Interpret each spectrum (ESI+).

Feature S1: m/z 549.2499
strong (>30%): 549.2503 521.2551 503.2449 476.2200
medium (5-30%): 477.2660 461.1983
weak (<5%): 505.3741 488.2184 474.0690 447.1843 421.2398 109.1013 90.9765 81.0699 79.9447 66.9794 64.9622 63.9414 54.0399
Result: C33H33N4O4+; most likely C33H32N4O4 as [M+H]+. No structure assigned. Class: Tetrapyrroles and derivatives. This scan alone may not settle the call. It comes off at 8.4 min.
Fragment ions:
- m/z 81.0699 C6H9+
- m/z 109.1013 C8H13+
- m/z 421.2398 C28H29N4+
- m/z 461.1983 C29H25N4O2+
- m/z 476.2200 C30H28N4O2+•
- m/z 477.2660 C31H33N4O+
- m/z 503.2449 C32H31N4O2+
- m/z 521.2551 C32H33N4O3+
- m/z 549.2503 precursor
Candidates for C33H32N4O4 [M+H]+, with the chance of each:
- 0.29 C=Cc1c(C)c2cc3nc4c5c6nc(cc7[nH]c(cc1[nH]2)c(C)c7CC)C(C)=C6C(=O)OC5(O)C(=O)CCC4C3C
- 0.03 C=CC1=C(C)c2cc3[nH]c(c4c5[nH]c(cc6nc(cc1n2)C(C)=C6CC)c(C)c5C(=O)OC4=O)C(CCC=O)C3C (in silico)
- 0.68 not listed

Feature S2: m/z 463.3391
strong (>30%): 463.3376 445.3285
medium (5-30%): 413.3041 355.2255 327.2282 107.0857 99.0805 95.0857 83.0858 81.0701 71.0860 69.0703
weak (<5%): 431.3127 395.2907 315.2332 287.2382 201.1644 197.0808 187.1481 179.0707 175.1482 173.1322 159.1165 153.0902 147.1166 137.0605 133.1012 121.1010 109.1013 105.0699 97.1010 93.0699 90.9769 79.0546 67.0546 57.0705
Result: Mass differences fit H2O to 445.3285. Small ions: 107.0857 C8H11+, 99.0805 C6H11O+, 95.0857 C7H11+, 83.0858 C6H11+, 81.0701 C6H9+, 71.0860 C5H11+, 69.0703 C5H9+. Ranked ion formulas (unconfirmed): C26H48NaO5+ 0.21; C23H47N2O7+ 0.17. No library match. It comes off at 8.4 min.

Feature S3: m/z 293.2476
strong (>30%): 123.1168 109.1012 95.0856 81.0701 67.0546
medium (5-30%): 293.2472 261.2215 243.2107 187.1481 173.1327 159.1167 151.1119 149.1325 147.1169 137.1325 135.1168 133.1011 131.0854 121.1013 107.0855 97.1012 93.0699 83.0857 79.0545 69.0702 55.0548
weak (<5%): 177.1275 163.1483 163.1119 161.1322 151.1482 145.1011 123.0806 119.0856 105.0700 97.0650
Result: Tentatively the lipid FA 18:3 methyl ester (C19H32O2, [M+H]+). It comes off at 8.5 min.
Fragment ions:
- m/z 55.0548 C4H7+
- m/z 67.0546 C5H7+
- m/z 69.0702 C5H9+
- m/z 79.0545 C6H7+
- m/z 81.0701 C6H9+
- m/z 83.0857 C6H11+
- m/z 93.0699 C7H9+
- m/z 95.0856 C7H11+
- m/z 97.1012 C7H13+
- m/z 105.0700 C8H9+
- m/z 107.0855 C8H11+
- m/z 109.1012 C8H13+
- m/z 119.0856 C9H11+
- m/z 137.1325 C10H17+
- m/z 149.1325 C11H17+
- m/z 151.1119 C10H15O+
- m/z 151.1482 C11H19+
- m/z 163.1119 C11H15O+
- m/z 163.1483 C12H19+
- m/z 177.1275 C12H17O+
- m/z 243.2107 C18H27+
- m/z 261.2215 C18H29O+
- m/z 293.2472 precursor

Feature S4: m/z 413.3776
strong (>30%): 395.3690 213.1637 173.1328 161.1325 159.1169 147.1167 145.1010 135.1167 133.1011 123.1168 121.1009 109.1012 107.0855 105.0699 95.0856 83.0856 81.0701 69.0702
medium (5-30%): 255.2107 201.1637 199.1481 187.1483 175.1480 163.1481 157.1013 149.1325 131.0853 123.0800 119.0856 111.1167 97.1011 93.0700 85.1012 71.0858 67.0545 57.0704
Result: Small ions: 163.1481 C12H19+, 149.1325 C11H17+, 119.0856 C9H11+, 111.1167 C8H15+, 109.1012 C8H13+, 107.0855 C8H11+, 105.0699 C8H9+, 97.1011 C7H13+, 95.0856 C7H11+, 93.0700 C7H9+, 85.1012 C6H13+, 83.0856 C6H11+, 81.0701 C6H9+, 71.0858 C5H11+, 69.0702 C5H9+, 67.0545 C5H7+, 57.0704 C4H9+. No confident formula. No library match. It comes off at 8.6 min.

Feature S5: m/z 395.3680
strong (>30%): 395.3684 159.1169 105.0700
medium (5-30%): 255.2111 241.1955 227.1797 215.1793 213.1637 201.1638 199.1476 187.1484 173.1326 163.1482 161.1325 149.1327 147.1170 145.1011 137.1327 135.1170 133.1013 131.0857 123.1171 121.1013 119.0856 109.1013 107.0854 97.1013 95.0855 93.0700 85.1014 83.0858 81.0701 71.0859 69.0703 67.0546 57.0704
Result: C29H47+; most likely C29H50O2 as [M+H-2H2O]+. No structure assigned. Class: Steroids and steroid derivatives. It comes off at 8.6 min.
Fragment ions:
- m/z 57.0704 C4H9+
- m/z 67.0546 C5H7+
- m/z 69.0703 C5H9+
- m/z 71.0859 C5H11+
- m/z 81.0701 C6H9+
- m/z 83.0858 C6H11+
- m/z 85.1014 C6H13+
- m/z 93.0700 C7H9+
- m/z 95.0855 C7H11+
- m/z 97.1013 C7H13+
- m/z 105.0700 C8H9+
- m/z 107.0854 C8H11+
- m/z 109.1013 C8H13+
- m/z 119.0856 C9H11+
- m/z 137.1327 C10H17+
- m/z 149.1327 C11H17+
- m/z 163.1482 C12H19+
- m/z 187.1484 C14H19+
- m/z 199.1476 C15H19+
- m/z 201.1638 C15H21+
- m/z 213.1637 C16H21+
- m/z 215.1793 C16H23+
- m/z 227.1797 C17H23+
- m/z 241.1955 C18H25+
- m/z 255.2111 C19H27+
- m/z 395.3684 precursor

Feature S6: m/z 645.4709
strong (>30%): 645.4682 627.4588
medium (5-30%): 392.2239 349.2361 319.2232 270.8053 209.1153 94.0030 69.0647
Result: C37H66NaO7+; most likely C37H66O7 as [M+Na]+. No structure assigned. This scan alone may not settle the call. It comes off at 8.7 min.
Fragment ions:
- m/z 209.1153 C10H18NaO3+
- m/z 349.2361 C19H34NaO4+
- m/z 627.4588 C37H64NaO6+
- m/z 645.4682 precursor

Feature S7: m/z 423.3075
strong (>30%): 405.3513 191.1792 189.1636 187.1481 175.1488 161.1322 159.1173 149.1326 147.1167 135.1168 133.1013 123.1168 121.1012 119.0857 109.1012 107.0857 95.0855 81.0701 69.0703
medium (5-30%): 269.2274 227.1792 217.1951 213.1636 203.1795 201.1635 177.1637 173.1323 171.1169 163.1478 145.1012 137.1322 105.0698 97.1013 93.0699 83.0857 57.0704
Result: Small ions: 171.1169 C13H15+, 163.1478 C12H19+, 149.1326 C11H17+, 137.1322 C10H17+, 119.0857 C9H11+, 109.1012 C8H13+, 107.0857 C8H11+, 105.0698 C8H9+, 97.1013 C7H13+, 95.0855 C7H11+, 93.0699 C7H9+, 83.0857 C6H11+, 81.0701 C6H9+, 69.0703 C5H9+, 57.0704 C4H9+. No confident formula. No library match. It comes off at 8.7 min.

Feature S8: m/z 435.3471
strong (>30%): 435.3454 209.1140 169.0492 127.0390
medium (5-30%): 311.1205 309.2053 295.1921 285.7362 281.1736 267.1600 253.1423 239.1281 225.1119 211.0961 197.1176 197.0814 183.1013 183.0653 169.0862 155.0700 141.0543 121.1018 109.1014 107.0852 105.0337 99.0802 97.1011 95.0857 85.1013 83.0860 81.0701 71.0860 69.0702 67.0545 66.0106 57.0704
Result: C27H47O4+; most likely C27H46O4 as [M+H]+. No structure assigned. It comes off at 8.7 min.
Fragment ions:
- m/z 57.0704 C4H9+
- m/z 66.0106 C4H2O+•
- m/z 67.0545 C5H7+
- m/z 69.0702 C5H9+
- m/z 71.0860 C5H11+
- m/z 81.0701 C6H9+
- m/z 83.0860 C6H11+
- m/z 85.1013 C6H13+
- m/z 95.0857 C7H11+
- m/z 97.1011 C7H13+
- m/z 99.0802 C6H11O+
- m/z 105.0337 C7H5O+
- m/z 107.0852 C8H11+
- m/z 109.1014 C8H13+
- m/z 127.0390 C6H7O3+
- m/z 141.0543 C7H9O3+
- m/z 155.0700 C8H11O3+
- m/z 169.0492 C8H9O4+
- m/z 169.0862 C9H13O3+
- m/z 183.0653 C9H11O4+
- m/z 183.1013 C10H15O3+
- m/z 197.0814 C10H13O4+
- m/z 197.1176 C11H17O3+
- m/z 211.0961 C11H15O4+
- m/z 225.1119 C12H17O4+
- m/z 239.1281 C13H19O4+
- m/z 267.1600 C15H23O4+
- m/z 309.2053 C18H29O4+
- m/z 435.3454 precursor
Candidates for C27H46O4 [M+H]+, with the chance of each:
- 0.08 2-hydroxy-3-icosyl-5-methoxycyclohexa-2,5-diene-1,4-dione, CCCCCCCCCCCCCCCCCCCCC1=C(O)C(=O)C=C(OC)C1=O
- 0.05 CCCCCCCCCCCCCCCCCCCCC1=C(O)C(=O)C(C)=C(O)C1=O (in silico)
- 0.87 not listed

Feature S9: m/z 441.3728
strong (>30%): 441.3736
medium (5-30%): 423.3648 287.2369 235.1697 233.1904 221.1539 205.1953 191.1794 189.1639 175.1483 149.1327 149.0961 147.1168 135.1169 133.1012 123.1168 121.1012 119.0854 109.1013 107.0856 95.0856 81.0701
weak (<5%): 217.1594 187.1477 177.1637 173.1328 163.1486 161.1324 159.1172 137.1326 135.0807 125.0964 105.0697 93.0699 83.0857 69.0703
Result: Likely 11-oxo-alpha-amyrin, CC1CCC2(C)CCC3(C)C(=CC(=O)C4C5(C)CCC(O)C(C)(C)C5CCC43C)C2C1C or a close isomer (C30H48O2, [M+H]+). Class: Prenol lipids. It comes off at 8.8 min.
Fragment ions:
- m/z 69.0703 C5H9+
- m/z 81.0701 C6H9+
- m/z 83.0857 C6H11+
- m/z 93.0699 C7H9+
- m/z 95.0856 C7H11+
- m/z 105.0697 C8H9+
- m/z 107.0856 C8H11+
- m/z 109.1013 C8H13+
- m/z 119.0854 C9H11+
- m/z 125.0964 C8H13O+
- m/z 137.1326 C10H17+
- m/z 149.0961 C10H13O+
- m/z 149.1327 C11H17+
- m/z 163.1486 C12H19+
- m/z 175.1483 C13H19+
- m/z 177.1637 C13H21+
- m/z 187.1477 C14H19+
- m/z 189.1639 C14H21+
- m/z 191.1794 C14H23+
- m/z 205.1953 C15H25+
- m/z 217.1594 C15H21O+
- m/z 221.1539 C14H21O2+
- m/z 233.1904 C16H25O+
- m/z 235.1697 C15H23O2+
- m/z 287.2369 C20H31O+
- m/z 441.3736 precursor
Candidates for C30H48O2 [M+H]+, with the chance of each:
- 0.28 11-oxo-beta-amyrin, CC1(C)CCC2(C)CCC3(C)C(=CC(=O)C4C5(C)CCC(O)C(C)(C)C5CCC43C)C2C1
- 0.17 11-oxo-alpha-amyrin, CC1CCC2(C)CCC3(C)C(=CC(=O)C4C5(C)CCC(O)C(C)(C)C5CCC43C)C2C1C
- 0.55 not listed

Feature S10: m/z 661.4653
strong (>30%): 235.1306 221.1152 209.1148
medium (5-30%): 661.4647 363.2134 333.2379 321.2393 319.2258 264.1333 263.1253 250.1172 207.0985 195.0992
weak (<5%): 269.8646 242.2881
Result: Ranked ion formulas (unconfirmed): C37H66NaO8+ 0.33. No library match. It comes off at 8.8 min.

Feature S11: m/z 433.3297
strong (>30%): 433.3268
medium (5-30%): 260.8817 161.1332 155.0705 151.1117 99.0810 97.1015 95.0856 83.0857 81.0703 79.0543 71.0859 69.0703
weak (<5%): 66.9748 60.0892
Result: Ion formula probably C25H46NaO4+. Another ion of the same compound would help confirm this. It comes off at 8.9 min.
Fragment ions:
- m/z 69.0703 C5H9+
- m/z 71.0859 C5H11+
- m/z 79.0543 C6H7+
- m/z 81.0703 C6H9+
- m/z 83.0857 C6H11+
- m/z 95.0856 C7H11+
- m/z 97.1015 C7H13+
- m/z 99.0810 C6H11O+
- m/z 151.1117 C10H15O+
- m/z 155.0705 C8H11O3+
- m/z 433.3268 precursor

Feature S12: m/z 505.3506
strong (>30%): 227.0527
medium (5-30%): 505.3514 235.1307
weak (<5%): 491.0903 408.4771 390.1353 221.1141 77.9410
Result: C28H50NaO6+; most likely C28H50O6 as [M+Na]+. No structure assigned. Another ion of the same compound would help confirm this. It comes off at 8.9 min.
Fragment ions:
- m/z 221.1141 C11H18NaO3+
- m/z 227.0527 C8H12NaO6+
- m/z 235.1307 C12H20NaO3+
- m/z 505.3514 precursor

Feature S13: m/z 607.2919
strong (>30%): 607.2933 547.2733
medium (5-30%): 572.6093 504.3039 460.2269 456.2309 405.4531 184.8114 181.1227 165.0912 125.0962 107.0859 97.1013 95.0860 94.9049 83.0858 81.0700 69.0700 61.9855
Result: Small ions: 165.0912 C10H13O2+, 125.0962 C8H13O+, 107.0859 C8H11+, 97.1013 C7H13+, 95.0860 C7H11+, 83.0858 C6H11+, 81.0700 C6H9+, 69.0700 C5H9+. No confident formula. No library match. It comes off at 8.9 min.

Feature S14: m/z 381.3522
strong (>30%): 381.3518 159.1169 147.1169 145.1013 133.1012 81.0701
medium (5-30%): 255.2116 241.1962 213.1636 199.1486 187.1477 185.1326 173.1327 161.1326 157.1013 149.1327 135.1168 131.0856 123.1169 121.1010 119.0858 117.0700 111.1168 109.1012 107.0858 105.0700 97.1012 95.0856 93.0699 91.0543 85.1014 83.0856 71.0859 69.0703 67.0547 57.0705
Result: C28H45+; most likely C28H48O2 as [M+H-2H2O]+. No structure assigned. Class: Steroids and steroid derivatives. It comes off at 8.9 min.
Fragment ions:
- m/z 57.0705 C4H9+
- m/z 67.0547 C5H7+
- m/z 69.0703 C5H9+
- m/z 71.0859 C5H11+
- m/z 81.0701 C6H9+
- m/z 83.0856 C6H11+
- m/z 85.1014 C6H13+
- m/z 91.0543 C7H7+
- m/z 93.0699 C7H9+
- m/z 95.0856 C7H11+
- m/z 97.1012 C7H13+
- m/z 105.0700 C8H9+
- m/z 107.0858 C8H11+
- m/z 109.1012 C8H13+
- m/z 111.1168 C8H15+
- m/z 117.0700 C9H9+
- m/z 119.0858 C9H11+
- m/z 149.1327 C11H17+
- m/z 185.1326 C14H17+
- m/z 187.1477 C14H19+
- m/z 199.1486 C15H19+
- m/z 213.1636 C16H21+
- m/z 255.2116 C19H27+
- m/z 381.3518 precursor

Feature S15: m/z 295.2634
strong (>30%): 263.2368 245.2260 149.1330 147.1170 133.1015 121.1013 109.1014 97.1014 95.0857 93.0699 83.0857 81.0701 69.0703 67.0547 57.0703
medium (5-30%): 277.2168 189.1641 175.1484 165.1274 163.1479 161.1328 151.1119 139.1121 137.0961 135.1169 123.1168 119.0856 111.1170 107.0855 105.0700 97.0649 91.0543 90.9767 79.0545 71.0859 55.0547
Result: Tentatively the lipid FA 18:1;O methyl ester (C19H36O3, [M+H-H2O]+). It comes off at 8.9 min.
Fragment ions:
- m/z 55.0547 C4H7+
- m/z 57.0703 C4H9+
- m/z 67.0547 C5H7+
- m/z 69.0703 C5H9+
- m/z 71.0859 C5H11+
- m/z 79.0545 C6H7+
- m/z 81.0701 C6H9+
- m/z 83.0857 C6H11+
- m/z 91.0543 C7H7+
- m/z 93.0699 C7H9+
- m/z 95.0857 C7H11+
- m/z 97.0649 C6H9O+
- m/z 97.1014 C7H13+
- m/z 105.0700 C8H9+
- m/z 107.0855 C8H11+
- m/z 109.1014 C8H13+
- m/z 111.1170 C8H15+
- m/z 119.0856 C9H11+
- m/z 137.0961 C9H13O+
- m/z 139.1121 C9H15O+
- m/z 149.1330 C11H17+
- m/z 151.1119 C10H15O+
- m/z 163.1479 C12H19+
- m/z 165.1274 C11H17O+
- m/z 245.2260 C18H29+
- m/z 263.2368 C18H31O+

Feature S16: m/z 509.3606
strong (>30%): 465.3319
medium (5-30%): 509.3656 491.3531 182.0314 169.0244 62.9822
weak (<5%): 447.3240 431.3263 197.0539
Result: Ion formula probably C33H49O4+. This scan alone may not settle the call. It comes off at 8.9 min.

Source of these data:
Source given for the study: environmental samples
Instrument: Q Exactive
Method: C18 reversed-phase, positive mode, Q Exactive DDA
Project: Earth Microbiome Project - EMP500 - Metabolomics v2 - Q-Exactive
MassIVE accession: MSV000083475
